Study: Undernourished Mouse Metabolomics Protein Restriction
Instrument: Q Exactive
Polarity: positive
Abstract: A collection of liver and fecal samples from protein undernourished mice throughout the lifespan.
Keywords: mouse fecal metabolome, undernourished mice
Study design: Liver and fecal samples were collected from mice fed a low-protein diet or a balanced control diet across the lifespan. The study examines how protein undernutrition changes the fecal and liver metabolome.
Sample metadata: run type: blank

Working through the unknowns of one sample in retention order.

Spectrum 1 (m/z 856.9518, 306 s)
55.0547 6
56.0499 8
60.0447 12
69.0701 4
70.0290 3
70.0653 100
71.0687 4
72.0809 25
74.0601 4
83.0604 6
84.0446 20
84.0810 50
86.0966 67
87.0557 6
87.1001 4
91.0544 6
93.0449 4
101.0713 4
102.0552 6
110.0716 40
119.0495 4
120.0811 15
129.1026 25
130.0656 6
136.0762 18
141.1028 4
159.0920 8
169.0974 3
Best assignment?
Low-mass fragments fit 159.0920 C10H11N2+, 136.0762 C8H10NO+, 130.0656 C9H8N+, 129.1026 C6H13N2O+, 120.0811 C8H10N+, 102.0552 C4H8NO2+, 91.0544 C7H7+, 87.0557 C3H7N2O+, 86.0966 C5H12N+, 84.0810 C5H10N+, 84.0446 C4H6NO+, 83.0604 C4H7N2+, 72.0809 C4H10N+, 70.0653 C4H8N+, 60.0447 C2H6NO+, 56.0499 C3H6N+, 55.0547 C4H7+.

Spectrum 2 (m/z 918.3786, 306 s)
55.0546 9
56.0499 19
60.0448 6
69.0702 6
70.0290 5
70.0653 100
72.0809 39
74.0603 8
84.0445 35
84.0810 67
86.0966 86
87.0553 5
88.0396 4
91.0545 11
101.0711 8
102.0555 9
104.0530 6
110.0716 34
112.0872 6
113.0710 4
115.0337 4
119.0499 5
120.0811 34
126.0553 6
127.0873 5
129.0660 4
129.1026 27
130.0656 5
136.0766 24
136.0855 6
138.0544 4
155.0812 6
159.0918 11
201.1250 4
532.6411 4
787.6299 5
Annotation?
Low-mass fragments fit 159.0918 C10H11N2+, 136.0766 C8H10NO+, 130.0656 C9H8N+, 129.1026 C6H13N2O+, 126.0553 C6H8NO2+, 120.0811 C8H10N+, 112.0872 C5H10N3+, 110.0716 C5H8N3+, 102.0555 C4H8NO2+, 101.0711 C4H9N2O+, 91.0545 C7H7+, 87.0553 C3H7N2O+, 86.0966 C5H12N+, 84.0810 C5H10N+, 84.0445 C4H6NO+, 74.0603 C3H8NO+, 72.0809 C4H10N+, 70.0653 C4H8N+, 70.0290 C3H4NO+, 69.0702 C5H9+, 60.0448 C2H6NO+, 56.0499 C3H6N+, 55.0546 C4H7+.

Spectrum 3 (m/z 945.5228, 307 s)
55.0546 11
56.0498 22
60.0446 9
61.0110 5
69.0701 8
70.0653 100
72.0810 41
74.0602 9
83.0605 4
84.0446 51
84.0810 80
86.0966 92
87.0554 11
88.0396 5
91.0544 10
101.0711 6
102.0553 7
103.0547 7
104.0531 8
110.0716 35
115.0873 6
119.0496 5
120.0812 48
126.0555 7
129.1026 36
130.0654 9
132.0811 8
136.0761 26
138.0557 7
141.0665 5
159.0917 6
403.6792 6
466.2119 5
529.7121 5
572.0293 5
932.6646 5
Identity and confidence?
Low-mass fragments fit 159.0917 C10H11N2+, 141.0665 C6H9N2O2+, 138.0557 C7H8NO2+, 136.0761 C8H10NO+, 132.0811 C9H10N+, 130.0654 C9H8N+, 129.1026 C6H13N2O+, 126.0555 C6H8NO2+, 120.0812 C8H10N+, 115.0873 C5H11N2O+, 103.0547 C8H7+, 102.0553 C4H8NO2+, 101.0711 C4H9N2O+, 91.0544 C7H7+, 87.0554 C3H7N2O+, 86.0966 C5H12N+, 84.0810 C5H10N+, 84.0446 C4H6NO+, 74.0602 C3H8NO+, 72.0810 C4H10N+, 70.0653 C4H8N+, 69.0701 C5H9+, 60.0446 C2H6NO+, 56.0498 C3H6N+, 55.0546 C4H7+.

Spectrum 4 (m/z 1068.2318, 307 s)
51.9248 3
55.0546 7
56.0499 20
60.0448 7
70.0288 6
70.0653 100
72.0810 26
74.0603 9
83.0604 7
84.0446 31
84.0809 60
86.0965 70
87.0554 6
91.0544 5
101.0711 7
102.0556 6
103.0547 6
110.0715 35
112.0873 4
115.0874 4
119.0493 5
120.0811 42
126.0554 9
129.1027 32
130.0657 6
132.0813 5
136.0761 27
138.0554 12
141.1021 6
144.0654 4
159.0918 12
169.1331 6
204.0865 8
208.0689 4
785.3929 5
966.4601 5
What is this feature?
Low-mass fragments fit 159.0918 C10H11N2+, 138.0554 C7H8NO2+, 136.0761 C8H10NO+, 130.0657 C9H8N+, 129.1027 C6H13N2O+, 126.0554 C6H8NO2+, 120.0811 C8H10N+, 110.0715 C5H8N3+, 103.0547 C8H7+, 102.0556 C4H8NO2+, 101.0711 C4H9N2O+, 87.0554 C3H7N2O+, 86.0965 C5H12N+, 84.0809 C5H10N+, 84.0446 C4H6NO+, 83.0604 C4H7N2+, 74.0603 C3H8NO+, 72.0810 C4H10N+, 70.0653 C4H8N+, 70.0288 C3H4NO+, 60.0448 C2H6NO+, 56.0499 C3H6N+, 55.0546 C4H7+.

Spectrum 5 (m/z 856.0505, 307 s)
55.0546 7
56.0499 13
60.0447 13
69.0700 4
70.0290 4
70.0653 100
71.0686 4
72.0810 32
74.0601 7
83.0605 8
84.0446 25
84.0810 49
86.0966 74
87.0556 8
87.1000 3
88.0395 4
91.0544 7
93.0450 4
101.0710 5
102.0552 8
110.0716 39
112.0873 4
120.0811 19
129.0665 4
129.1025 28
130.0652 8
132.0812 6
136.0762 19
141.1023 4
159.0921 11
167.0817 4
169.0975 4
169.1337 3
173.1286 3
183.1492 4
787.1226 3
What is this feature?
Low-mass fragments fit 159.0921 C10H11N2+, 136.0762 C8H10NO+, 132.0812 C9H10N+, 130.0652 C9H8N+, 129.1025 C6H13N2O+, 120.0811 C8H10N+, 110.0716 C5H8N3+, 102.0552 C4H8NO2+, 91.0544 C7H7+, 87.0556 C3H7N2O+, 86.0966 C5H12N+, 84.0810 C5H10N+, 84.0446 C4H6NO+, 83.0605 C4H7N2+, 74.0601 C3H8NO+, 72.0810 C4H10N+, 70.0653 C4H8N+, 60.0447 C2H6NO+, 56.0499 C3H6N+, 55.0546 C4H7+.

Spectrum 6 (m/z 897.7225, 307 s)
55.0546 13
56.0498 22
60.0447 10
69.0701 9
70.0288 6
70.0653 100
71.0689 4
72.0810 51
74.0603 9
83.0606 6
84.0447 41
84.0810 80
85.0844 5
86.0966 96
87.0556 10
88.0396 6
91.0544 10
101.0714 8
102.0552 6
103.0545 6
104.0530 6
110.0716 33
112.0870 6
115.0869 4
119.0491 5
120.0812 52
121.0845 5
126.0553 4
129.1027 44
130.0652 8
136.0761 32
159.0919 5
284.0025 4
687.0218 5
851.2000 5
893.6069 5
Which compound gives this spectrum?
Low-mass fragments fit 159.0919 C10H11N2+, 136.0761 C8H10NO+, 130.0652 C9H8N+, 129.1027 C6H13N2O+, 120.0812 C8H10N+, 112.0870 C5H10N3+, 103.0545 C8H7+, 102.0552 C4H8NO2+, 101.0714 C4H9N2O+, 91.0544 C7H7+, 88.0396 C3H6NO2+, 87.0556 C3H7N2O+, 86.0966 C5H12N+, 84.0810 C5H10N+, 84.0447 C4H6NO+, 83.0606 C4H7N2+, 74.0603 C3H8NO+, 72.0810 C4H10N+, 70.0653 C4H8N+, 70.0288 C3H4NO+, 69.0701 C5H9+, 60.0447 C2H6NO+, 56.0498 C3H6N+, 55.0546 C4H7+.

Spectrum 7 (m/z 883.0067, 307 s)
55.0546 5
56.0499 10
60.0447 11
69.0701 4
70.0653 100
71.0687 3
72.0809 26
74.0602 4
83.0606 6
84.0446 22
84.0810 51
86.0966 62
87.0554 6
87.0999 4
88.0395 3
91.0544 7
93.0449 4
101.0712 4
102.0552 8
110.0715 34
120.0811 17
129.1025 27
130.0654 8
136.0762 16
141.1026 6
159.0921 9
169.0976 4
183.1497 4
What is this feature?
Low-mass fragments fit 159.0921 C10H11N2+, 141.1026 C7H13N2O+, 136.0762 C8H10NO+, 130.0654 C9H8N+, 129.1025 C6H13N2O+, 120.0811 C8H10N+, 110.0715 C5H8N3+, 102.0552 C4H8NO2+, 91.0544 C7H7+, 87.0554 C3H7N2O+, 86.0966 C5H12N+, 84.0810 C5H10N+, 84.0446 C4H6NO+, 83.0606 C4H7N2+, 72.0809 C4H10N+, 70.0653 C4H8N+, 60.0447 C2H6NO+, 56.0499 C3H6N+, 55.0546 C4H7+.

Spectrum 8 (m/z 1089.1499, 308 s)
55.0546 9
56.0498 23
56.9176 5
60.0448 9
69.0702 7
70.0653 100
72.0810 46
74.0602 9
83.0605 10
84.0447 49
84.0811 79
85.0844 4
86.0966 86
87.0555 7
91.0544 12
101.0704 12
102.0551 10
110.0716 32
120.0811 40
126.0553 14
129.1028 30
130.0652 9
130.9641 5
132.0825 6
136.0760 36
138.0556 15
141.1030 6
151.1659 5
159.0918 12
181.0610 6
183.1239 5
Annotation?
Low-mass fragments fit 159.0918 C10H11N2+, 141.1030 C7H13N2O+, 138.0556 C7H8NO2+, 136.0760 C8H10NO+, 130.0652 C9H8N+, 129.1028 C6H13N2O+, 126.0553 C6H8NO2+, 120.0811 C8H10N+, 102.0551 C4H8NO2+, 101.0704 C4H9N2O+, 91.0544 C7H7+, 87.0555 C3H7N2O+, 86.0966 C5H12N+, 84.0811 C5H10N+, 84.0447 C4H6NO+, 83.0605 C4H7N2+, 74.0602 C3H8NO+, 72.0810 C4H10N+, 70.0653 C4H8N+, 69.0702 C5H9+, 60.0448 C2H6NO+, 56.0498 C3H6N+, 55.0546 C4H7+.

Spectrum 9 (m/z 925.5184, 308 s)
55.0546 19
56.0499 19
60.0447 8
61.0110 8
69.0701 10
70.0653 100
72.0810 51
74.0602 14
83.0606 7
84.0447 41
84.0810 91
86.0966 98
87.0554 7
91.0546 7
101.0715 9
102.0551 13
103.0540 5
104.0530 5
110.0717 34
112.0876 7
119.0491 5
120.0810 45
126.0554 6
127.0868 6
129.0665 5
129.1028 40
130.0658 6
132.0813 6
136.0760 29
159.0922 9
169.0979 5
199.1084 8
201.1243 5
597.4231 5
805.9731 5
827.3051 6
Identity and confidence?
Low-mass fragments fit 159.0922 C10H11N2+, 136.0760 C8H10NO+, 132.0813 C9H10N+, 130.0658 C9H8N+, 129.1028 C6H13N2O+, 126.0554 C6H8NO2+, 120.0810 C8H10N+, 102.0551 C4H8NO2+, 101.0715 C4H9N2O+, 91.0546 C7H7+, 87.0554 C3H7N2O+, 86.0966 C5H12N+, 84.0810 C5H10N+, 84.0447 C4H6NO+, 83.0606 C4H7N2+, 74.0602 C3H8NO+, 72.0810 C4H10N+, 70.0653 C4H8N+, 69.0701 C5H9+, 60.0447 C2H6NO+, 56.0499 C3H6N+, 55.0546 C4H7+.

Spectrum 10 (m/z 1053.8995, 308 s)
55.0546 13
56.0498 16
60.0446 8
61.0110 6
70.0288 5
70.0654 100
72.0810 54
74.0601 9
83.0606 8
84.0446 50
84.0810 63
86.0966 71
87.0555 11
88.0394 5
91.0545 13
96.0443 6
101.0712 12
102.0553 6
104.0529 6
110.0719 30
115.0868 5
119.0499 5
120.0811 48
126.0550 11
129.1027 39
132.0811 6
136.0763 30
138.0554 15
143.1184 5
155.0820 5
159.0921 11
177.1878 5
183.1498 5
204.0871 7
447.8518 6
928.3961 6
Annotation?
Low-mass fragments fit 159.0921 C10H11N2+, 155.0820 C7H11N2O2+, 138.0554 C7H8NO2+, 136.0763 C8H10NO+, 132.0811 C9H10N+, 129.1027 C6H13N2O+, 120.0811 C8H10N+, 115.0868 C5H11N2O+, 102.0553 C4H8NO2+, 101.0712 C4H9N2O+, 91.0545 C7H7+, 88.0394 C3H6NO2+, 87.0555 C3H7N2O+, 86.0966 C5H12N+, 84.0810 C5H10N+, 84.0446 C4H6NO+, 83.0606 C4H7N2+, 74.0601 C3H8NO+, 72.0810 C4H10N+, 70.0654 C4H8N+, 60.0446 C2H6NO+, 56.0498 C3H6N+, 55.0546 C4H7+.

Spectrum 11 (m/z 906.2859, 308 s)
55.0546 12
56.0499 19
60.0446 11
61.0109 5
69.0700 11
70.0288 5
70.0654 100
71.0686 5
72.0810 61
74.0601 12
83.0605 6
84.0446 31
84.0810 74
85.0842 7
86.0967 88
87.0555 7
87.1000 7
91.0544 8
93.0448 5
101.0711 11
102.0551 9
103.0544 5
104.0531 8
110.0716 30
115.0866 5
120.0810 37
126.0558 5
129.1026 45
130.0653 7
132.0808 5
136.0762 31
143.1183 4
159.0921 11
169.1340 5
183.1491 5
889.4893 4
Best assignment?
Low-mass fragments fit 159.0921 C10H11N2+, 136.0762 C8H10NO+, 130.0653 C9H8N+, 129.1026 C6H13N2O+, 120.0810 C8H10N+, 115.0866 C5H11N2O+, 103.0544 C8H7+, 102.0551 C4H8NO2+, 101.0711 C4H9N2O+, 93.0448 C5H5N2+, 91.0544 C7H7+, 87.0555 C3H7N2O+, 86.0967 C5H12N+, 84.0810 C5H10N+, 84.0446 C4H6NO+, 83.0605 C4H7N2+, 74.0601 C3H8NO+, 72.0810 C4H10N+, 70.0654 C4H8N+, 69.0700 C5H9+, 60.0446 C2H6NO+, 56.0499 C3H6N+, 55.0546 C4H7+.

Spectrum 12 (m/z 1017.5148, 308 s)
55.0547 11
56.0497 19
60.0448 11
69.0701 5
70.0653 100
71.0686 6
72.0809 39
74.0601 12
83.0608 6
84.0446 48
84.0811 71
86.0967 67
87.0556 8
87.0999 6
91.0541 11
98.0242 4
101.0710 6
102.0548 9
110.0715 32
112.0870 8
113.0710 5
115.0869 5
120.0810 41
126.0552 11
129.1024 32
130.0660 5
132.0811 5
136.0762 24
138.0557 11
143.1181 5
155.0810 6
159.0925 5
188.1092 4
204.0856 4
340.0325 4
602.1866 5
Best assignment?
Low-mass fragments fit 138.0557 C7H8NO2+, 136.0762 C8H10NO+, 130.0660 C9H8N+, 126.0552 C6H8NO2+, 120.0810 C8H10N+, 115.0869 C5H11N2O+, 112.0870 C5H10N3+, 110.0715 C5H8N3+, 102.0548 C4H8NO2+, 101.0710 C4H9N2O+, 91.0541 C7H7+, 87.0556 C3H7N2O+, 86.0967 C5H12N+, 84.0811 C5H10N+, 84.0446 C4H6NO+, 83.0608 C4H7N2+, 74.0601 C3H8NO+, 72.0809 C4H10N+, 70.0653 C4H8N+, 69.0701 C5H9+, 60.0448 C2H6NO+, 56.0497 C3H6N+, 55.0547 C4H7+.

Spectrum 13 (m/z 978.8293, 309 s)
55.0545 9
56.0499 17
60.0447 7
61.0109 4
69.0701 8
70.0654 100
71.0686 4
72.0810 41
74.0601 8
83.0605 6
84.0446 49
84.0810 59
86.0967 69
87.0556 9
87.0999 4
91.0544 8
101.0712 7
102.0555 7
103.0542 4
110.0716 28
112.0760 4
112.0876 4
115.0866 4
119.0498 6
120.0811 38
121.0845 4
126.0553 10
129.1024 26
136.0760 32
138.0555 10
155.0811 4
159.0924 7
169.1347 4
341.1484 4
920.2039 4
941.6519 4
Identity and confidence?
Low-mass fragments fit 159.0924 C10H11N2+, 138.0555 C7H8NO2+, 136.0760 C8H10NO+, 126.0553 C6H8NO2+, 120.0811 C8H10N+, 102.0555 C4H8NO2+, 101.0712 C4H9N2O+, 91.0544 C7H7+, 87.0556 C3H7N2O+, 86.0967 C5H12N+, 84.0810 C5H10N+, 84.0446 C4H6NO+, 83.0605 C4H7N2+, 74.0601 C3H8NO+, 72.0810 C4H10N+, 70.0654 C4H8N+, 69.0701 C5H9+, 60.0447 C2H6NO+, 56.0499 C3H6N+, 55.0545 C4H7+.

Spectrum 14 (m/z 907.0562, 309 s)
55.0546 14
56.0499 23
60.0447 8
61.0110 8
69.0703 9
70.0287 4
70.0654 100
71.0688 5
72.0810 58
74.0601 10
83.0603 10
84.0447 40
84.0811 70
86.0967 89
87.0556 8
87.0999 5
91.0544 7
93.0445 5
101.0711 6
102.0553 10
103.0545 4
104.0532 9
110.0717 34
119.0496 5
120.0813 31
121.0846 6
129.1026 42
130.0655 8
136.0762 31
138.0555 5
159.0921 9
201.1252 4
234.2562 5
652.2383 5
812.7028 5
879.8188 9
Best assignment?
Low-mass fragments fit 159.0921 C10H11N2+, 136.0762 C8H10NO+, 130.0655 C9H8N+, 129.1026 C6H13N2O+, 120.0813 C8H10N+, 102.0553 C4H8NO2+, 101.0711 C4H9N2O+, 91.0544 C7H7+, 87.0556 C3H7N2O+, 86.0967 C5H12N+, 84.0811 C5H10N+, 84.0447 C4H6NO+, 83.0603 C4H7N2+, 74.0601 C3H8NO+, 72.0810 C4H10N+, 70.0654 C4H8N+, 69.0703 C5H9+, 60.0447 C2H6NO+, 56.0499 C3H6N+, 55.0546 C4H7+.

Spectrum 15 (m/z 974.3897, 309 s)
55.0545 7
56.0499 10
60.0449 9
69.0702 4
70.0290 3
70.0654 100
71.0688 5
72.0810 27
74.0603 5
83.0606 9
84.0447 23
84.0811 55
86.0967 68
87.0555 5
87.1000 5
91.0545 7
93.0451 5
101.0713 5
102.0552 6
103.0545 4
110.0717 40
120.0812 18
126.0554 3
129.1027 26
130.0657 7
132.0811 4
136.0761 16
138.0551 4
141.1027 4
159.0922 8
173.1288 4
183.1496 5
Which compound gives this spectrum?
Low-mass fragments fit 159.0922 C10H11N2+, 136.0761 C8H10NO+, 130.0657 C9H8N+, 129.1027 C6H13N2O+, 120.0812 C8H10N+, 102.0552 C4H8NO2+, 91.0545 C7H7+, 86.0967 C5H12N+, 84.0811 C5H10N+, 84.0447 C4H6NO+, 83.0606 C4H7N2+, 72.0810 C4H10N+, 70.0654 C4H8N+, 60.0449 C2H6NO+, 56.0499 C3H6N+, 55.0545 C4H7+.

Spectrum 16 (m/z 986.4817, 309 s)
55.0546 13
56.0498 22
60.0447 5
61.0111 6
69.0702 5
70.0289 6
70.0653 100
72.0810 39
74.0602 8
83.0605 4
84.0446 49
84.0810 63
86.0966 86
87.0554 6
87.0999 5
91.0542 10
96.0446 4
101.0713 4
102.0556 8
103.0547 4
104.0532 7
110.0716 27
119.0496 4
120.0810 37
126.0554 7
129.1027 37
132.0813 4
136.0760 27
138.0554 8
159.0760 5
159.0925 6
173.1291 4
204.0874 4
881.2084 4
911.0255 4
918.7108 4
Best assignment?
Low-mass fragments fit 159.0925 C10H11N2+, 138.0554 C7H8NO2+, 136.0760 C8H10NO+, 129.1027 C6H13N2O+, 126.0554 C6H8NO2+, 120.0810 C8H10N+, 102.0556 C4H8NO2+, 91.0542 C7H7+, 87.0554 C3H7N2O+, 86.0966 C5H12N+, 84.0810 C5H10N+, 84.0446 C4H6NO+, 74.0602 C3H8NO+, 72.0810 C4H10N+, 70.0653 C4H8N+, 70.0289 C3H4NO+, 69.0702 C5H9+, 56.0498 C3H6N+, 55.0546 C4H7+.
